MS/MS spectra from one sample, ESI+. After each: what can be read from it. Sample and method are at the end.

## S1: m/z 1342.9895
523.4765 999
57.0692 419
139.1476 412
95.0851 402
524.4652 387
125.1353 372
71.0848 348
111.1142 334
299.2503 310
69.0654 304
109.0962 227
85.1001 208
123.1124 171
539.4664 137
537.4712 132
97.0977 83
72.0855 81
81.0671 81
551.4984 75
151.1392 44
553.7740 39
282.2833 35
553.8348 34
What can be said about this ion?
Low-mass fragments fit 139.1476 C10H19+, 85.1001 C6H13+, 71.0848 C5H11+, 57.0692 C4H9+. No formula scored well. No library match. Retention time: 1755 s.

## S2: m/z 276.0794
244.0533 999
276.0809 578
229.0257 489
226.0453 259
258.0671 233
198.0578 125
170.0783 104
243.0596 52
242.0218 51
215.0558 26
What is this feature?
Tentatively Collismycin A, COc1cc(-c2ccccn2)nc(C=NO)c1SC (C13H13N3O2S, [M+H]+). A better scan would help confirm this. Retention time: 1751 s.
Fragment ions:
- 198.0578: C9H12NO2S+ (C4H2N2 lost)
- 226.0453: C12H8N3S+ (CH6O2 lost)
- 244.0533: C12H10N3OS+ (CH4O lost)
- 258.0671: C13H12N3OS+ (H2O lost)
- 276.0809: precursor
Candidates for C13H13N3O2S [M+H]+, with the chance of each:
- Collismycin A, COc1cc(-c2ccccn2)nc(C=NO)c1SC: 0.62
- none of these: 0.38

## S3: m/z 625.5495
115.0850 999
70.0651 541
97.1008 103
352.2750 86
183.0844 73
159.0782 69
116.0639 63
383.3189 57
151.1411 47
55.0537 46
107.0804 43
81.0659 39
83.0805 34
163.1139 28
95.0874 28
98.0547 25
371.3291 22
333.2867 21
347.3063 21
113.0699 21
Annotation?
C37H73N2O5+; most likely C37H72N2O5 as [M+H]+. No structure assigned. Retention time: 1756 s.
Fragment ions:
- 55.0537: C4H7+
- 70.0651: C4H8N+
- 97.1008: C7H13+
- 107.0804: C3H11N2O2+
- 115.0850: C5H11N2O+
- 383.3189: C23H43O4+
Candidates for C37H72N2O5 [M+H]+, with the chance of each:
- CCCCCCCCCCCCCCCC(=O)OC(CCCCCCCCCCCCC)CC(=O)NC(CCCN)C(=O)O: 0.16
- CCCCCCCCCCCCCCCC(=O)OC(CCCCCCCC)CCCCCCC(=O)NC(CCCN)C(=O)O: 0.12
- none of these: 0.72

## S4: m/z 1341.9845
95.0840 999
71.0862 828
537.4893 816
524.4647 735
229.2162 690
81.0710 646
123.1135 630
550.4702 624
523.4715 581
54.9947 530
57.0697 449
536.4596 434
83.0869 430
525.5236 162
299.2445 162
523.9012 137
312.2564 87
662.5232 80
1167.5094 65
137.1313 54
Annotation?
Low-mass fragments fit 83.0869 C6H11+, 81.0710 C6H9+, 71.0862 C5H11+, 57.0697 C4H9+. No formula scored well. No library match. Retention time: 1757 s.

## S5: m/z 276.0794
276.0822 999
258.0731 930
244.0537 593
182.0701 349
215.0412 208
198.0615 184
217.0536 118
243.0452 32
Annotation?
Likely Collismycin A, COc1cc(-c2ccccn2)nc(C=NO)c1SC (C13H13N3O2S, [M+H]+). Retention time: 1753 s.
Fragment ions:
- 182.0701: C11H8N3+ (C2H6O2S lost)
- 244.0537: C12H10N3OS+ (CH4O lost)
- 276.0822: precursor
Candidates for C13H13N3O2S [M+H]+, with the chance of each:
- Collismycin A, COc1cc(-c2ccccn2)nc(C=NO)c1SC: 0.84
- none of these: 0.16

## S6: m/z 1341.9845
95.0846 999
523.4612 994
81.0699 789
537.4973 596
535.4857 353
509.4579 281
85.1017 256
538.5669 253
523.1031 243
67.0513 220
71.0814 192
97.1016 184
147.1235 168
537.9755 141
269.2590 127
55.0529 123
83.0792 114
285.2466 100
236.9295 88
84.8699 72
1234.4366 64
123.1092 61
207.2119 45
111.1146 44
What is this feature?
Low-mass fragments fit 147.1235 C5H15N4O+, 97.1016 C7H13+, 85.1017 C6H13+, 55.0529 C4H7+. No formula scored well. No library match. Retention time: 1755 s.

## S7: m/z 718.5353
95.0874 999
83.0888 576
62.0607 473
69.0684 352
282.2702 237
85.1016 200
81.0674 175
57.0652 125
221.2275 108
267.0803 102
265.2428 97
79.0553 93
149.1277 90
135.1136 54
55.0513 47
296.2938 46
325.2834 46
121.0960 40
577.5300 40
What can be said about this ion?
Ion formula probably C39H77NO8P+. Much of the strong signal is not assigned to this ion. Retention time: 1750 s.

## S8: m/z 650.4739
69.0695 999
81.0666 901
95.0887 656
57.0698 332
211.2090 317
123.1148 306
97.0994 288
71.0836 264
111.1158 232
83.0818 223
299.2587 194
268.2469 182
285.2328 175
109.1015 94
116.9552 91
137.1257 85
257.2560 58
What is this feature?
Ion formula probably C34H69NO8P+. Retention time: 1756 s.
Fragment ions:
- 57.0698: C4H9+
- 69.0695: C5H9+
- 71.0836: C5H11+
- 97.0994: C7H13+
- 109.1015: C8H13+
- 111.1158: C8H15+
- 123.1148: C9H15+
- 299.2587: C18H35O3+

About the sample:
Species: Streptomyces sp.
Instrument: 6530A Q-TOF LC/MS
Study design: Extracts of environmental Streptomyces and Nocardia actinobacterial isolates from Mexico were profiled by LC-MS/MS for natural products discovery. The design is a survey of isolates without treatment groups.
Latitude and longitude as deposited: 26.59 N, 102.03 W
Project: Mexican Actinobacterial Isolates
Accession: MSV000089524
